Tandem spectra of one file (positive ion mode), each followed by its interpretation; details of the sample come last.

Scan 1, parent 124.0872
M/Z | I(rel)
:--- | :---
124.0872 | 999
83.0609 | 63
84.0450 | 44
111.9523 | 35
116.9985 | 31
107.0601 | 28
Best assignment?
Tentative composition C6H10N3+. Retention 11.2 min.

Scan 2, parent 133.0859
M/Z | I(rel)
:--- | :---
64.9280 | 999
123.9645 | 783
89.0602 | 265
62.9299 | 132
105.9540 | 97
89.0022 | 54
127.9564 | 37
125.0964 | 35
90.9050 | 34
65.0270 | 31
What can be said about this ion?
Tentative composition C6H13O3+. Much of the strong signal is not assigned to this ion. Retention 11.7 min.

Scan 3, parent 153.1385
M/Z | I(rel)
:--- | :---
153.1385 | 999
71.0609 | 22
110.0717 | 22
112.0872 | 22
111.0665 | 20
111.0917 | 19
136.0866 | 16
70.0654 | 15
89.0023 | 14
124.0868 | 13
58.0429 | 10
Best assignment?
Ion formula C9H17N2+; adduct and structure open. This scan alone may not settle the call. Retention 11.7 min.

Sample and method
Organism or sample type: Rattus norvegicus
Acquired on: Q Exactive
This injection: latitude and longitude as deposited: 42.06 N, 87.67 W; material: blood plasma; extract: methanol-water methanol-water (4:1); time: time point 4; sleep: ad libitum; strain: Sprague Dawley; method: C18 reverse phase, positive mode, Q Exactive; treatment: prebiotic diet (GOS and polydextrose)
Data set: ONR Primary - Stool and Plasma
